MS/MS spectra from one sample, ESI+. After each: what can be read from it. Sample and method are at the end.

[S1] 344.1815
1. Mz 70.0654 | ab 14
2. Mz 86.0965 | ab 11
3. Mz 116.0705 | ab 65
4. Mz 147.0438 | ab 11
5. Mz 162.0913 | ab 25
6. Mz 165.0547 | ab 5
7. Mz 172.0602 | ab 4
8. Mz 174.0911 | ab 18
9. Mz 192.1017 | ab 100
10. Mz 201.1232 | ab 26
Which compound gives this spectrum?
C15H26N3O6+; most likely C15H25N3O6 as [M+H]+. No structure assigned. Likely class: Carboxylic acids and derivatives. It comes off at 112 s.
Fragment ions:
  70.0654 = C4H8N+
  86.0965 = C5H12N+
  116.0705 = C5H10NO2+
  147.0438 = C9H7O2+
  162.0913 = C10H12NO+
  165.0547 = C9H9O3+
  172.0602 = C7H10NO4+
  174.0911 = C11H12NO+
  192.1017 = C11H14NO2+
  201.1232 = C9H17N2O3+
Ranked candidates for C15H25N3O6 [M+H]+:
  Asp-Ile-Pro, CCC(C)C(NC(=O)C(N)CC(=O)O)C(=O)N1CCCC1C(=O)O 0.22
  Asp-Leu-Pro, CC(C)CC(NC(=O)C(N)CC(=O)O)C(=O)N1CCCC1C(=O)O 0.11
  not listed 0.67

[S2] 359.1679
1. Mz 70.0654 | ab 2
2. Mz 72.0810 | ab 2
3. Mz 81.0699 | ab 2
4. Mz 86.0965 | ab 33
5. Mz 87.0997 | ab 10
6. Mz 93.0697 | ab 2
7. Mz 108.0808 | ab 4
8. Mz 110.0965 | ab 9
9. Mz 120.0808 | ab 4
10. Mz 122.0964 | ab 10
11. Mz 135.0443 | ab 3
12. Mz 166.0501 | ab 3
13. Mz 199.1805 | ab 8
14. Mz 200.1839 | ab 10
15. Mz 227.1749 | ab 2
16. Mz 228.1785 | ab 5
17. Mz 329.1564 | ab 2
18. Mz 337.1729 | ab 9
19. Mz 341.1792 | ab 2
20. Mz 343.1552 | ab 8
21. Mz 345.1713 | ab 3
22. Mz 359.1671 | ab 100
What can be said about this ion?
Small ions: 122.0964 C8H12N+, 120.0808 C8H10N+, 110.0965 C7H12N+, 108.0808 C7H10N+, 93.0697 C7H9+, 86.0965 C5H12N+, 81.0699 C6H9+, 72.0810 C4H10N+, 70.0654 C4H8N+. Often a marker: 86.0965 (leucine or isoleucine immonium); isomers are possible. It comes off at 197 s.

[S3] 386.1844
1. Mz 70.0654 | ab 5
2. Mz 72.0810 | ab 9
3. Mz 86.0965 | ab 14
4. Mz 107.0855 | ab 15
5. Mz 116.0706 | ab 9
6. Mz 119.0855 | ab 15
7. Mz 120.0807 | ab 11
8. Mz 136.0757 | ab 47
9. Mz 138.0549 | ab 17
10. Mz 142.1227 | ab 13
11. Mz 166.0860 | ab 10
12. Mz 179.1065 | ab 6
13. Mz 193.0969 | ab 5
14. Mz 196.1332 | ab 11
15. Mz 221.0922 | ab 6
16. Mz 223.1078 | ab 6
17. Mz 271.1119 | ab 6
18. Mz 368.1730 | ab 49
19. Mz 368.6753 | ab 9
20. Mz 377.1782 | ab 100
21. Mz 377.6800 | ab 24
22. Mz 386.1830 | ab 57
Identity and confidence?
Mass differences fit H2O to 368.1730. Small ions: 142.1227 C8H16NO+, 138.0549 C7H8NO2+, 136.0757 C8H10NO+, 120.0807 C8H10N+, 119.0855 C9H11+, 116.0706 C5H10NO2+, 107.0855 C8H11+, 86.0965 C5H12N+, 72.0810 C4H10N+. Often a marker: 136.0757 (tyrosine immonium); isomers are possible. It comes off at 163 s.

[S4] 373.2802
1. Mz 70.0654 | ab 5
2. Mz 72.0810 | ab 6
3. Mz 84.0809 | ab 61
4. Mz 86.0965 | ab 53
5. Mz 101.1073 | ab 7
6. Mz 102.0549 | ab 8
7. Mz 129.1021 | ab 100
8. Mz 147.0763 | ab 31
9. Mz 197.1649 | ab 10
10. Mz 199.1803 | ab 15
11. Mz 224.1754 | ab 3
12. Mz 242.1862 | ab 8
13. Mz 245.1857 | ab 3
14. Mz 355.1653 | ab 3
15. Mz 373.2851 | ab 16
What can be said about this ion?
[M+H]+ of C18H36N4O4; a weak lead is Leu-Lys-Leu, CC(C)CC(N)C(=O)NC(CCCCN)C(=O)NC(CC(C)C)C(=O)O or something close to it. It comes off at 133 s.
Fragment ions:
  70.0654 = C4H8N+
  72.0810 = C4H10N+
  84.0809 = C5H10N+
  86.0965 = C5H12N+
  101.1073 = C5H13N2+
  102.0549 = C4H8NO2+
  129.1021 = C6H13N2O+
  147.0763 = C5H11N2O3+
  197.1649 = C11H21N2O+
  199.1803 = C11H23N2O+
  242.1862 = C12H24N3O2+
  373.2851 = precursor

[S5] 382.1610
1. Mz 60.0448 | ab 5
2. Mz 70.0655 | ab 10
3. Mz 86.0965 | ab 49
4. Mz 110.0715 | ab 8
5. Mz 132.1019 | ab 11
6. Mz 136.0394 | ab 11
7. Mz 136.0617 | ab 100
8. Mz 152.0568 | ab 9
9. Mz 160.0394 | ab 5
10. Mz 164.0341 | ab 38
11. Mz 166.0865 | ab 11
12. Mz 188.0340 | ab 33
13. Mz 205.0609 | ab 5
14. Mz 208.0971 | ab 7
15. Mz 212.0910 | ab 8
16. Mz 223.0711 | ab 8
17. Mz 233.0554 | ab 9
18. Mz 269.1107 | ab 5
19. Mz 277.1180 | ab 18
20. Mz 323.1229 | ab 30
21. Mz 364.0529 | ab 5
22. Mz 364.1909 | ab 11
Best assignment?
Small ions: 166.0865 C9H12NO2+, 136.0617 C5H6N5+, 132.1019 C6H14NO2+, 110.0715 C5H8N3+, 86.0965 C5H12N+, 70.0655 C4H8N+, 60.0448 C2H6NO+. Often a marker: 136.0617 (protonated adenine), 86.0965 (leucine or isoleucine immonium); isomers are possible. It comes off at 168 s.

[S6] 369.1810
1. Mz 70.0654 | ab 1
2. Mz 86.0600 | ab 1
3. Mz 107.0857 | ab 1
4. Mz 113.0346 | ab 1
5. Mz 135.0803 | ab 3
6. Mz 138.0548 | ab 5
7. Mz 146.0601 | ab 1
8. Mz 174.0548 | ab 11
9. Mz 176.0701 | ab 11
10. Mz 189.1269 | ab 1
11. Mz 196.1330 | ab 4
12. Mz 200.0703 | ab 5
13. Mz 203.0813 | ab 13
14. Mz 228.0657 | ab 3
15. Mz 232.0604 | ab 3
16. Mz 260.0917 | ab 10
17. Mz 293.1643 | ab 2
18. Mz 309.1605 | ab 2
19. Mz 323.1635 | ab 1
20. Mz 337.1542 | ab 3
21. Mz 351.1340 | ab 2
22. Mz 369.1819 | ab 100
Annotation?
C21H25N2O4+; most likely C21H24N2O4 as [M+H]+. No structure assigned. It comes off at 149 s.
Fragment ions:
  70.0654 = C4H8N+
  86.0600 = C4H8NO+
  107.0857 = C8H11+
  113.0346 = C4H5N2O2+
  135.0803 = C9H11O+
  138.0548 = C7H8NO2+
  146.0601 = C9H8NO+
  174.0548 = C10H8NO2+
  176.0701 = C10H10NO2+
  189.1269 = C13H17O+
  196.1330 = C11H18NO2+
  200.0703 = C12H10NO2+
  203.0813 = C11H11N2O2+
  228.0657 = C13H10NO3+
  232.0604 = C12H10NO4+
  260.0917 = C14H14NO4+
  293.1643 = C19H21N2O+ (C2H4O3 lost)
  309.1605 = C19H21N2O2+ (C2H4O2 lost)
  337.1542 = C20H21N2O3+ (CH4O lost)
  369.1819 = precursor

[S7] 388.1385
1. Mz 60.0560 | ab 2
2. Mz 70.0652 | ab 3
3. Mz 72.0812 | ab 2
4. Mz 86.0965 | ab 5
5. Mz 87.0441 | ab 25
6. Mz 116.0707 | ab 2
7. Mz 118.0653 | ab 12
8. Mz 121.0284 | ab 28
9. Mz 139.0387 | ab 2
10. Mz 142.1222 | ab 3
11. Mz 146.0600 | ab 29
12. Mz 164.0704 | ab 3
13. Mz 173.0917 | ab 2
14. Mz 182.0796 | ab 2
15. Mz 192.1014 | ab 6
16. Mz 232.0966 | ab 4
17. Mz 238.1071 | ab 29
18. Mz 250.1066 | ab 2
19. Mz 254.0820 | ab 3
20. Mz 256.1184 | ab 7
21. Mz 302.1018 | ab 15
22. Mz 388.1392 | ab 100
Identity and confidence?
Ranked ion formulas (unconfirmed): C20H22NO7+ (91% of fragment height). Under C20H22NO7+: main product ions: 302.1018 C16H16NO5+, 256.1184 C12H18NO5+, 254.0820 C15H12NO3+, 250.1066 C13H16NO4+, 238.1071 C12H16NO4+, 232.0966 C13H14NO3+, 192.1014 C11H14NO2+, 164.0704 C9H10NO2+, 146.0600 C9H8NO+, 142.1222 C8H16NO+, 139.0387 C7H7O3+, 121.0284 C7H5O2+, 118.0653 C8H8N+, 116.0707 C5H10NO2+, 87.0441 C4H7O2+, 86.0965 C5H12N+, 72.0812 C4H10N+, 70.0652 C4H8N+. It comes off at 109 s.

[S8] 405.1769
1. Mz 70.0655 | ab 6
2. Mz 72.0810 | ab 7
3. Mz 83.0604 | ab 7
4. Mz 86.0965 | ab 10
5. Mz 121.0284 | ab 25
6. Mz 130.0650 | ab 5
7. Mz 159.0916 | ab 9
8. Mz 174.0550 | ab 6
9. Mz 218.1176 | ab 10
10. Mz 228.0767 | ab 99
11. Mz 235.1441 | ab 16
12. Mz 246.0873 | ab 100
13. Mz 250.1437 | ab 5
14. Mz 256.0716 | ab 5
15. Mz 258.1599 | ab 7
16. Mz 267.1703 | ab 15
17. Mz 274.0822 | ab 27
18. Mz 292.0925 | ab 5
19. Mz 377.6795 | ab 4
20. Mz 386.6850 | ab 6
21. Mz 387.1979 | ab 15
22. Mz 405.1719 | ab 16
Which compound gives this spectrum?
C19H25N4O6+; most likely C19H24N4O6 as [M+H]+. No structure assigned. It comes off at 157 s.
Fragment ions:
  70.0655 = C4H8N+
  72.0810 = C4H10N+
  83.0604 = C4H7N2+
  86.0965 = C5H12N+
  121.0284 = C7H5O2+
  130.0650 = C9H8N+
  159.0916 = C10H11N2+
  174.0550 = C10H8NO2+
  218.1176 = C13H16NO2+
  228.0767 = C12H10N3O2+
  235.1441 = C13H19N2O2+
  246.0873 = C12H12N3O3+
  250.1437 = C14H20NO3+
  256.0716 = C13H10N3O3+
  258.1599 = C15H20N3O+
  274.0822 = C13H12N3O4+
  292.0925 = C13H14N3O5+
  405.1719 = precursor

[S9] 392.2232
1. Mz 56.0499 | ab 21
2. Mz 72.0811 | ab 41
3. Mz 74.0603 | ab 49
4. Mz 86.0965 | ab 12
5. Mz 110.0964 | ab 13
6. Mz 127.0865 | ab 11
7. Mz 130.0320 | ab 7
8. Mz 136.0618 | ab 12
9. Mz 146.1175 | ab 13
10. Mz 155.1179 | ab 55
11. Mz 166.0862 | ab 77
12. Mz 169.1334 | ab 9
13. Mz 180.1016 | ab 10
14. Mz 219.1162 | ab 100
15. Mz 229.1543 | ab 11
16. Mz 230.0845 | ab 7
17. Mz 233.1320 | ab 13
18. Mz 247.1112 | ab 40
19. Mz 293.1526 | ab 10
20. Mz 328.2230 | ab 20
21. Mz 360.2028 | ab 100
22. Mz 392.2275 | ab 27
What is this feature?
Small ions: 169.1334 C9H17N2O+, 166.0862 C9H12NO2+, 155.1179 C8H15N2O+, 146.1175 C7H16NO2+, 136.0618 C5H6N5+, 127.0865 C6H11N2O+, 110.0964 C7H12N+, 86.0965 C5H12N+, 74.0603 C3H8NO+, 72.0811 C4H10N+, 56.0499 C3H6N+. It comes off at 177 s.

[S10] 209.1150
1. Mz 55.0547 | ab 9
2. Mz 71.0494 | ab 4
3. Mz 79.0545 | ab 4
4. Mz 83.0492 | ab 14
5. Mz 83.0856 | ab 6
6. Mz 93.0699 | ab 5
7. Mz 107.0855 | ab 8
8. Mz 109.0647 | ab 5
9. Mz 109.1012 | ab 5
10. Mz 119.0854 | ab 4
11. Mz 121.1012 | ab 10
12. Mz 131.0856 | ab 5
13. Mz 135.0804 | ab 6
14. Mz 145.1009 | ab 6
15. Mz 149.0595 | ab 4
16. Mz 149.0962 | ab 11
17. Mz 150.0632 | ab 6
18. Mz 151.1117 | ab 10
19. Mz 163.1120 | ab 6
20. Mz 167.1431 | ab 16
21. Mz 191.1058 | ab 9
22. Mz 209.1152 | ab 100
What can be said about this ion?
Tentative composition C10H18NaO3+. It comes off at 99 s.
Fragment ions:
  55.0547 = C4H7+
  71.0494 = C4H7O+
  79.0545 = C6H7+
  83.0492 = C5H7O+
  83.0856 = C6H11+
  93.0699 = C7H9+
  107.0855 = C8H11+
  109.0647 = C7H9O+
  109.1012 = C8H13+
  119.0854 = C9H11+ (CH7NaO3 lost)
  131.0856 = C10H11+ (H7NaO3 lost)
  135.0804 = C9H11O+ (CH7NaO2 lost)
  149.0962 = C10H13O+ (H5NaO2 lost)
  151.1117 = C10H15O+ (H3NaO2 lost)
  209.1152 = precursor

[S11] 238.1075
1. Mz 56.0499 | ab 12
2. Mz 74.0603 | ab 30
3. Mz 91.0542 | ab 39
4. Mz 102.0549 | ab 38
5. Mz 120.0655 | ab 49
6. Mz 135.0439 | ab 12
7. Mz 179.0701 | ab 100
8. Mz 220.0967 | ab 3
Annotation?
[M+H]+ of C12H15NO4; best candidate, uncertain: phenylacetylthreonine, CC(O)C(NC(=O)Cc1ccccc1)C(=O)O. Likely class: Carboxylic acids and derivatives. It comes off at 143 s.
Fragment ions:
  56.0499 = C3H6N+
  74.0603 = C3H8NO+
  91.0542 = C7H7+
  102.0549 = C4H8NO2+
  120.0655 = C4H10NO3+
  135.0439 = C8H7O2+
  179.0701 = C10H11O3+ (C2H5NO lost)
Ranked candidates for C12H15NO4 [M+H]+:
  phenylacetylthreonine, CC(O)C(NC(=O)Cc1ccccc1)C(=O)O 0.62
  not listed 0.38

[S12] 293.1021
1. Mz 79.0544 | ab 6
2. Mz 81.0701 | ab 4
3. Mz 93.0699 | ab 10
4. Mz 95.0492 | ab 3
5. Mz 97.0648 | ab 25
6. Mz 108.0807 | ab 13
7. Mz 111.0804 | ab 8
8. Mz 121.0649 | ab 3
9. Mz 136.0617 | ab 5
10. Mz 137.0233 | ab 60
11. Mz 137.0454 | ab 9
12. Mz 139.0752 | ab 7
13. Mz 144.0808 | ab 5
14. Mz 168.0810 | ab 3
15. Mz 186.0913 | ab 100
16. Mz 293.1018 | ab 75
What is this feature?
Tentative composition C15H17O6+. It comes off at 194 s.

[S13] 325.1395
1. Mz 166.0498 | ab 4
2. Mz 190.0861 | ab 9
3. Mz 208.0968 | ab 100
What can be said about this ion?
Tentative composition C15H21N2O6+. It comes off at 184 s.
Fragment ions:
  166.0498 = C8H8NO3+
  190.0861 = C11H12NO2+
  208.0968 = C11H14NO3+
Ranked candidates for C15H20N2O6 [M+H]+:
  CC(NC(=O)C(Nc1cc(C(=O)O)ccc1O)C(C)C)C(=O)O (in silico) 0.17
  not listed 0.83

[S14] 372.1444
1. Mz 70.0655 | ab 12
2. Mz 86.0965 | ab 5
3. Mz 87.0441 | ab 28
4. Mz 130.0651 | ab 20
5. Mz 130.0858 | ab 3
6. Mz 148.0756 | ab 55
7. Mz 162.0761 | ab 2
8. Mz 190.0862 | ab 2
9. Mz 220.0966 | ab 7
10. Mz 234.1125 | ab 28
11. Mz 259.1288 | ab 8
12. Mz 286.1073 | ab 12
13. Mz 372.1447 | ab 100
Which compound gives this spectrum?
Tentative composition C20H22NO6+. This ion alone may not settle the call. It comes off at 142 s.
Fragment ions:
  70.0655 = C4H8N+
  86.0965 = C5H12N+
  87.0441 = C4H7O2+
  130.0651 = C9H8N+
  130.0858 = C6H12NO2+
  148.0756 = C9H10NO+
  220.0966 = C12H14NO3+
  234.1125 = C13H16NO3+
  286.1073 = C16H16NO4+ (C4H6O2 lost)
  372.1447 = precursor

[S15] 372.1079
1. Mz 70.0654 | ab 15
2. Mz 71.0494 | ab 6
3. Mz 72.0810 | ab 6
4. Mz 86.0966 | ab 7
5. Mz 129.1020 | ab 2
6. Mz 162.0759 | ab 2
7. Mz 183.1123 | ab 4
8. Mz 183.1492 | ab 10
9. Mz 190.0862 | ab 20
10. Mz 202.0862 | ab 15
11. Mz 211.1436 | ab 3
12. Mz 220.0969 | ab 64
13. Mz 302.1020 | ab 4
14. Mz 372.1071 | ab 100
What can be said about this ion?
Tentative composition C19H18NO7+. It comes off at 124 s.
Fragment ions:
  70.0654 = C4H8N+
  71.0494 = C4H7O+
  72.0810 = C4H10N+
  190.0862 = C11H12NO2+
  202.0862 = C12H12NO2+
  220.0969 = C12H14NO3+
  302.1020 = C16H16NO5+ (C3H2O2 lost)
  372.1071 = precursor

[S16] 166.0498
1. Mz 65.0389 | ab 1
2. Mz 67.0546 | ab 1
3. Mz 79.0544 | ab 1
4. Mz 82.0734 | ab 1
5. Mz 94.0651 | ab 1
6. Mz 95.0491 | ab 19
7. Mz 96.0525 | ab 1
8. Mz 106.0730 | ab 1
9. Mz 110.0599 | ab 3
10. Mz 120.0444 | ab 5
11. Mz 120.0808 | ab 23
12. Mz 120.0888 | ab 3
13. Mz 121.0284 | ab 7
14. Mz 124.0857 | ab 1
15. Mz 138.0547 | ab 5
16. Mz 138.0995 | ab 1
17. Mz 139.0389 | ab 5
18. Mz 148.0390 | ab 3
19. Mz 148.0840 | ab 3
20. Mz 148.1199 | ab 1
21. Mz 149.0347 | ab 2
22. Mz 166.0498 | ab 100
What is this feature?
C8H8NO3+; most likely C8H7NO3 as [M+H]+. No structure assigned. It comes off at 224 s.
Fragment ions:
  65.0389 = C5H5+
  67.0546 = C5H7+ (C3HNO3 lost)
  79.0544 = C6H7+ (C2HNO3 lost)
  94.0651 = C6H8N+ (C2O3 lost)
  95.0491 = C6H7O+ (C2HNO2 lost)
  110.0599 = C6H8NO+ (C2O2 lost)
  120.0444 = C7H6NO+ (CH2O2 lost)
  121.0284 = C7H5O2+ (CH3NO lost)
  138.0547 = C7H8NO2+ (CO lost)
  139.0389 = C7H7O3+ (HCN lost)
  148.0390 = C8H6NO2+ (H2O lost)
  166.0498 = precursor

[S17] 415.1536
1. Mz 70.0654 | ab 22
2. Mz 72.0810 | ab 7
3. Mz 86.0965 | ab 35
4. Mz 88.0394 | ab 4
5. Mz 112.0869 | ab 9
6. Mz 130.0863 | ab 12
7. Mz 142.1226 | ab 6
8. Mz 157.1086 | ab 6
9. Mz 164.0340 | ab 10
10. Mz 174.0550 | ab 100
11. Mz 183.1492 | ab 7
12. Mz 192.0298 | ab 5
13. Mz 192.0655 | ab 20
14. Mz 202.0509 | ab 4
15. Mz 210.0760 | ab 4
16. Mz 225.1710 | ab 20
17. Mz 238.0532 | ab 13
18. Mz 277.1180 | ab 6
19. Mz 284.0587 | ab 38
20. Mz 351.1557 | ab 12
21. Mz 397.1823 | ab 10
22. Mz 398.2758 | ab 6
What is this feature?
Small ions: 157.1086 C6H13N4O+, 142.1226 C8H16NO+, 130.0863 C6H12NO2+, 112.0869 C5H10N3+, 86.0965 C5H12N+, 72.0810 C4H10N+, 70.0654 C4H8N+. Often a marker: 86.0965 (leucine or isoleucine immonium), 70.0654 (proline immonium); isomers are possible. It comes off at 172 s.

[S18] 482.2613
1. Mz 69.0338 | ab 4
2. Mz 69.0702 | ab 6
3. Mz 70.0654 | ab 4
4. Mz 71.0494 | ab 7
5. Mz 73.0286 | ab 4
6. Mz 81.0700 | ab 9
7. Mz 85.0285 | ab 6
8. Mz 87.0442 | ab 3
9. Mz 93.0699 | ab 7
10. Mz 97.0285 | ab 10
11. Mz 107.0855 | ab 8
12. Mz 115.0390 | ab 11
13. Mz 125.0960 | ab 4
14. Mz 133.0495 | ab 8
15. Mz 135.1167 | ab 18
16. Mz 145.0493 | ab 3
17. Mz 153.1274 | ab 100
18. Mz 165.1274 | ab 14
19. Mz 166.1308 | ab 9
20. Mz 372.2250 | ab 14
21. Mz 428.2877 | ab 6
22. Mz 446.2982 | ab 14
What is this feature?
Small ions: 165.1274 C11H17O+, 153.1274 C10H17O+, 133.0495 C5H9O4+, 115.0390 C5H7O3+, 107.0855 C8H11+, 97.0285 C5H5O2+, 93.0699 C7H9+, 85.0285 C4H5O2+, 81.0700 C6H9+, 71.0494 C4H7O+, 69.0702 C5H9+. It comes off at 185 s.

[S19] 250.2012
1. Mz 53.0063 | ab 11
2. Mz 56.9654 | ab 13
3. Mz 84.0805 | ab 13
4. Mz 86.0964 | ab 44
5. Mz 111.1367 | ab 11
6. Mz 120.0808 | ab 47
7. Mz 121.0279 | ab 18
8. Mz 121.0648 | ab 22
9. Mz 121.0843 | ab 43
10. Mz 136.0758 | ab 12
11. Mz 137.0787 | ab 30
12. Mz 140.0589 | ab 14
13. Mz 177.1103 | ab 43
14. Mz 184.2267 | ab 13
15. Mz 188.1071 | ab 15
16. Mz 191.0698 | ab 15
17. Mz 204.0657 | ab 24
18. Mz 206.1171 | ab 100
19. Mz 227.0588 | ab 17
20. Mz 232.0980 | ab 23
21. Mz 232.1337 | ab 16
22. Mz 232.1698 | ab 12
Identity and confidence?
Tentative composition C12H28NO4+. The call may need more than this one scan. It comes off at 119 s.

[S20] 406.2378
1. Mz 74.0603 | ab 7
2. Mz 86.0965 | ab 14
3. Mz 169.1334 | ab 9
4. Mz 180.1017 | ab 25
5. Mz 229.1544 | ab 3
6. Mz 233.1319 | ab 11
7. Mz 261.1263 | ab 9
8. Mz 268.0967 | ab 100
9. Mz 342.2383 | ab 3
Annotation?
C18H36N3O5S+; most likely C18H35N3O5S as [M+H]+. No structure assigned. Likely class: Polypeptides. A better scan would help confirm this. It comes off at 199 s.
Fragment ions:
  74.0603 = C3H8NO+
  86.0965 = C5H12N+
  169.1334 = C9H17N2O+
  180.1017 = C10H14NO2+
  233.1319 = C10H21N2O2S+
  261.1263 = C11H21N2O3S+
  268.0967 = C8H18N3O5S+

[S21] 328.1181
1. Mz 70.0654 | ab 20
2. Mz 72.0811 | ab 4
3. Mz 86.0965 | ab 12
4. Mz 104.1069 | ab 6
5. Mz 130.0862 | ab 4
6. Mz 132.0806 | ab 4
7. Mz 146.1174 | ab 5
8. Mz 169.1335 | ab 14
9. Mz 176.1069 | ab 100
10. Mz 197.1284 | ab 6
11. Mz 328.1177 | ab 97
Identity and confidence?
Tentative composition C18H18NO5+. This ion alone may not settle the call. It comes off at 147 s.
Fragment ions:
  70.0654 = C4H8N+
  72.0811 = C4H10N+
  130.0862 = C6H12NO2+
  176.1069 = C11H14NO+
  328.1177 = precursor

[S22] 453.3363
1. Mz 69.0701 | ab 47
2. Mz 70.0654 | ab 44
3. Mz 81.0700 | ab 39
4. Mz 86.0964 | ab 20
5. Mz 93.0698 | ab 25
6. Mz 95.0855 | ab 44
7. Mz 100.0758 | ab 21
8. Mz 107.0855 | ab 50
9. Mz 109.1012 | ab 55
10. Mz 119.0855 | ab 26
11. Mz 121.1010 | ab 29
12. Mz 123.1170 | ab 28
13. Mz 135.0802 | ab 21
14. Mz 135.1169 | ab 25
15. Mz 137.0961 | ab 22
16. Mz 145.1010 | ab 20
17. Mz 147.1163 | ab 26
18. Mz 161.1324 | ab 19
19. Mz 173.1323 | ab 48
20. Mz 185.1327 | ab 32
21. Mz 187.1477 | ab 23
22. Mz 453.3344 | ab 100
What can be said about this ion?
Small ions: 173.1323 C13H17+, 161.1324 C12H17+, 145.1010 C11H13+, 137.0961 C9H13O+, 135.0802 C9H11O+, 123.1170 C9H15+, 119.0855 C9H11+, 109.1012 C8H13+, 107.0855 C8H11+, 100.0758 C5H10NO+, 95.0855 C7H11+, 93.0698 C7H9+, 86.0964 C5H12N+, 81.0700 C6H9+, 70.0654 C4H8N+, 69.0701 C5H9+. Often a marker: 70.0654 (proline immonium); isomers are possible. It comes off at 206 s.

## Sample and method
Source given for the study: environmental samples
Instrument: Q Exactive
Method: C18 reversed-phase, positive mode, Q Exactive DDA
Study: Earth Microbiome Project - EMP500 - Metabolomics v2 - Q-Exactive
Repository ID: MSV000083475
